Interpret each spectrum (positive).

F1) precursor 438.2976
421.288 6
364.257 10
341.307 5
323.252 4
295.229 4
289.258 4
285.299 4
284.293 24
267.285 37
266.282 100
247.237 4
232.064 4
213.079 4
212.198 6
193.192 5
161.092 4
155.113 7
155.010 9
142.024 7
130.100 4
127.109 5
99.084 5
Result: Tentatively the lipid LPE O-16:1 (C21H44NO6P, [M+H]+). Confidence 0.58. Retention time: 6.8 min.
Peak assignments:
  155.010 = C3H8O5P+
  266.282 = C18H36N+ (loss of C3H9O6P)
  284.293 = C18H38NO+ (loss of C3H7O5P)
  364.257 = C18H39NO4P+ (loss of C3H6O2)

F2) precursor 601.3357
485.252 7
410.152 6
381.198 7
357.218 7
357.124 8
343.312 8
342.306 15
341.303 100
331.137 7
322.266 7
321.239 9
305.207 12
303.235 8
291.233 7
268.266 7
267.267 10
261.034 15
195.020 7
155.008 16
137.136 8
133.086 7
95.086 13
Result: Tentatively the lipid LPI 18:0 (C27H53O12P, [M+H]+). A better scan would help confirm this. Confidence 0.51. Retention time: 6.8 min.
Peak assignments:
  95.086 = C7H11+
  133.086 = C6H13O3+
  195.020 = C9H8O3P+
  267.267 = C18H35O+
  291.233 = C19H31O2+
  321.239 = C20H33O3+
  341.303 = C21H41O3+
  485.252 = C21H42O10P+ (loss of C6H12O2)

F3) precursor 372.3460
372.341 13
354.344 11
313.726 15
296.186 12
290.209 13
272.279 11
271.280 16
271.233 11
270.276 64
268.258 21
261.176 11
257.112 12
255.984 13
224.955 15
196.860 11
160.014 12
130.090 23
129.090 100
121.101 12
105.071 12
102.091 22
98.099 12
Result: Best ion formula, uncertain: C22H46NO3+. Much of the strong signal is not assigned to this ion. Retention time: 6.8 min.

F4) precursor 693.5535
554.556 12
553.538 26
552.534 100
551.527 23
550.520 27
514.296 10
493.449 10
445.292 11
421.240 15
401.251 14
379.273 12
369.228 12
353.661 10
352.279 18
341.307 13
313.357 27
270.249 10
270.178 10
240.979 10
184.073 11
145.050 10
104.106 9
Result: Precursor loses C2H8NO4P to 552.534. Low-mass fragments fit 104.106 C5H14NO+. Retention time: 6.8 min.

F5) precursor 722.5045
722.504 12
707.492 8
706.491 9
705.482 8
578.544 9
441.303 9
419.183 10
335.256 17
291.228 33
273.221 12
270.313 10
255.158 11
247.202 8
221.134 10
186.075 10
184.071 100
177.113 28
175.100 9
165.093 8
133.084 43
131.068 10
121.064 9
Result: Best ion formula, uncertain: C41H73NO7P+. A better scan would help confirm this. Confidence 0.68. Retention time: 7.1 min.
Peak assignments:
  121.064 = C8H9O+
  184.071 = C9H12O4+•
  255.158 = C14H23O4+
  270.313 = C18H40N+
  273.221 = C19H29O+
  335.256 = C21H35O3+
  705.482 = C41H70O7P+ (loss of NH3)
  722.504 = C41H73NO7P+ precursor

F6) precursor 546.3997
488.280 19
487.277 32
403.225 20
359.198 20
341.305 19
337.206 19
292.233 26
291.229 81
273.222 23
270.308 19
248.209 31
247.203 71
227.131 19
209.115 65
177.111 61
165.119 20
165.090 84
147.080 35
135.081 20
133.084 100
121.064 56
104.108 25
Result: Best ion formula, uncertain: C29H56NO8+. A better scan would help confirm this. Confidence 0.71. Retention time: 7.2 min.
Peak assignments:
  121.064 = C8H9O+
  135.081 = C9H11O+
  147.080 = C10H11O+
  165.090 = C10H13O2+
  209.115 = C12H17O3+
  227.131 = C15H17NO+•
  247.203 = C17H27O+
  273.222 = C19H29O+
  291.229 = C19H31O2+
  341.305 = C21H41O3+

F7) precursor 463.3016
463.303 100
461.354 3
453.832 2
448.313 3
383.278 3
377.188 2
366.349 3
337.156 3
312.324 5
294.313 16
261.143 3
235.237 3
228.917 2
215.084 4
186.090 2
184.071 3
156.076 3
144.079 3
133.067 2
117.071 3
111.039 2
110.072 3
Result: Low-mass fragments fit 156.076 C6H10N3O2+, 117.071 C9H9+. Retention time: 7.2 min.

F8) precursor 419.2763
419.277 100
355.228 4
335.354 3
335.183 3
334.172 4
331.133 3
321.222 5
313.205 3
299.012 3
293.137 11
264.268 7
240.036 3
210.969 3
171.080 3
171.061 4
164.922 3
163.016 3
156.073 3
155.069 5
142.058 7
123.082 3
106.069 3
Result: Best ion formula, uncertain: C25H39O5+. Retention time: 7.2 min.

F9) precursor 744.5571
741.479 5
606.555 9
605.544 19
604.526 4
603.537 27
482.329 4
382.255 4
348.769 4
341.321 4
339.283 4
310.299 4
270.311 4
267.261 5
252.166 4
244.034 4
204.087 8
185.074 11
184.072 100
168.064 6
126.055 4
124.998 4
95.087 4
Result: Best ion formula, uncertain: C40H79N3O7P+. A better scan would help confirm this. Confidence 0.57. Retention time: 7.3 min.
Peak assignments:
  168.064 = C8H10NO3+

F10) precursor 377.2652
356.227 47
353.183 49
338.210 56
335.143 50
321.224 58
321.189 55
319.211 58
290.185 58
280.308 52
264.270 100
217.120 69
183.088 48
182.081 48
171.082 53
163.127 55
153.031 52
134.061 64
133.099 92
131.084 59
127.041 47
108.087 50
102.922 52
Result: Best ion formula, uncertain: C23H37O4+. Much of the strong signal is not assigned to this ion. Retention time: 7.6 min.

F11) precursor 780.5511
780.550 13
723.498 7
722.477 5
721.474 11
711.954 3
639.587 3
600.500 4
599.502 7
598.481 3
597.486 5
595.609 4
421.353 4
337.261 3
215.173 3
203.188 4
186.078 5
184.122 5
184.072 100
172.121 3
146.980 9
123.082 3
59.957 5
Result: Probably PC 36:5, C44H78NO8P, as [M+H]+. Confidence 0.82. Retention time: 7.8 min.
Peak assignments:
  184.072 = C5H15NO4P+
  599.502 = C39H67O4+ (loss of C5H12NO4P)
  600.500 = C38H66NO4+ (loss of C6H13O4P)
  721.474 = C41H70O8P+ (loss of C3H9N)
  780.550 = C44H79NO8P+ precursor

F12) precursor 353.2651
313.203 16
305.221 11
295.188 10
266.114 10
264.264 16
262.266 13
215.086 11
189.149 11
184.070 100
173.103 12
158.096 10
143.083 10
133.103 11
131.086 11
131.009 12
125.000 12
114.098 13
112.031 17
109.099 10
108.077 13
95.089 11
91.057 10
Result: Low-mass fragments fit 158.096 C11H12N+, 131.086 C10H11+. Retention time: 8.0 min.

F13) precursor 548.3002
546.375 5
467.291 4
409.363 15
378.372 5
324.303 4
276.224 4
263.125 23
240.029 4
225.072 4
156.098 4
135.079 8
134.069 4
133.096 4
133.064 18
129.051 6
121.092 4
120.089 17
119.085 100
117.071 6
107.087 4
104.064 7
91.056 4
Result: Low-mass fragments fit 119.085 C9H11+, 117.071 C9H9+. Retention time: 8.3 min.

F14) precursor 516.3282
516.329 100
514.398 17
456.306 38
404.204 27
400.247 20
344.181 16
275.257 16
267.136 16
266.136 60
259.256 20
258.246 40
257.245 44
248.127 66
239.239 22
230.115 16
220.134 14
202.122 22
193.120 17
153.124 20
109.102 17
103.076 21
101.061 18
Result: Best ion formula, uncertain: C28H47NNaO6+. A better scan would help confirm this. Confidence 0.63. Retention time: 8.5 min.
Peak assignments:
  153.124 = C8H18NaO+
  202.122 = C13H16NO+
  220.134 = C13H18NO2+
  257.245 = C16H33O2+
  275.257 = C16H35O3+
  344.181 = C18H27NNaO4+ (loss of C10H20O2)
  404.204 = C20H31NNaO6+ (loss of C8H16)
  456.306 = C26H43NNaO4+ (loss of C2H4O2)
  516.329 = C28H47NNaO6+ precursor

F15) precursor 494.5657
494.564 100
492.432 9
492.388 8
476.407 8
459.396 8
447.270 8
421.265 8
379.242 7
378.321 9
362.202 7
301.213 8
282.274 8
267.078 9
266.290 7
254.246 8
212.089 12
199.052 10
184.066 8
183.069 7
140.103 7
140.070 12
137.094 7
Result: Best ion formula, uncertain: C34H72N+. A better scan would help confirm this. Retention time: 8.6 min.

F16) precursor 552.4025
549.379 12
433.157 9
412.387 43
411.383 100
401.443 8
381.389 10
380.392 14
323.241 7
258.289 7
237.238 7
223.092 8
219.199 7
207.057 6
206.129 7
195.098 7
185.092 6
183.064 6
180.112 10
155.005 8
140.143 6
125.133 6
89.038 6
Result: Best ion formula, uncertain: C28H59NO7P+. Confidence 0.58. Retention time: 8.8 min.
Peak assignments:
  89.038 = C7H5+
  125.133 = C9H17+
  140.143 = C9H18N+
  183.064 = C9H11O4+
  185.092 = C6H18O4P+
  411.383 = C26H51O3+ (loss of C2H8NO4P)

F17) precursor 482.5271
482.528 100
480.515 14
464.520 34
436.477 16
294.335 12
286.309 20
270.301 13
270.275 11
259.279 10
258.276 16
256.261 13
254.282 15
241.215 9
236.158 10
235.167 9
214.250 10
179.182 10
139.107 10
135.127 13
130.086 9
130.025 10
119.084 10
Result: Precursor loses H2O to 464.520. Low-mass fragments fit 130.086 C6H12NO2+. Retention time: 9.0 min.

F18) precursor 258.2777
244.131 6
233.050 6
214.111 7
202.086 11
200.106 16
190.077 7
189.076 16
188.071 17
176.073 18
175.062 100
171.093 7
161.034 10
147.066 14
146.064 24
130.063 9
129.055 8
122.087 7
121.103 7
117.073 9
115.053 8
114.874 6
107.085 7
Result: Best ion formula, uncertain: C16H36NO+. Much of the strong signal is not assigned to this ion. Retention time: 9.0 min.

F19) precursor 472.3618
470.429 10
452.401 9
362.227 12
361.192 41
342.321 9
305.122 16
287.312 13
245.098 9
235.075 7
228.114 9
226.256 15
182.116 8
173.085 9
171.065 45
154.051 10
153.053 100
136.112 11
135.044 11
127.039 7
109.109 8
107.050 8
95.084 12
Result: Best ion formula, uncertain: C26H50NO6+. A better scan would help confirm this. Confidence 0.67. Retention time: 9.0 min.
Peak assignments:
  127.039 = C6H7O3+
  135.044 = C8H7O2+
  136.112 = C9H14N+
  153.053 = C8H9O3+
  171.065 = C8H11O4+
  182.116 = C10H16NO2+

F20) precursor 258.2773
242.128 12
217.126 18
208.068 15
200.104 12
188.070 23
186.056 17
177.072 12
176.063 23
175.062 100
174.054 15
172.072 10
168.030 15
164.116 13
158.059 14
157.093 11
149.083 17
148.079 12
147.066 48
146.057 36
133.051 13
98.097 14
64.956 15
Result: Best ion formula, uncertain: C16H36NO+. Much of the strong signal is not assigned to this ion. Retention time: 9.0 min.

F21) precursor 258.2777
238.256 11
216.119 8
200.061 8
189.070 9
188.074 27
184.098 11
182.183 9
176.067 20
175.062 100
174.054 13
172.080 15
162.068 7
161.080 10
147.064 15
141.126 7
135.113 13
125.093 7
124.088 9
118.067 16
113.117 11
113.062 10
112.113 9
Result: Best ion formula, uncertain: C16H36NO+. Much of the strong signal is not assigned to this ion. Retention time: 9.1 min.

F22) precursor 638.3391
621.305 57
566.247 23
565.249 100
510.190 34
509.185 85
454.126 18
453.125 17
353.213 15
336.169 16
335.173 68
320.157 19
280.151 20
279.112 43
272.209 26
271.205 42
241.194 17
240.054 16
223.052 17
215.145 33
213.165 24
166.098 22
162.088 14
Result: Unknown. Retention time: 9.1 min.

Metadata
Sample origin: Homo sapiens
Instrument: maXis
Sample metadata: clinical group: cystic fibrosis; treatment: culture in medium at set pH; dose: pH 8; material: cystic fibrosis sputum
Title: WinCF pH Experiment Dec 2015
Tags: Cystic Fibrosis
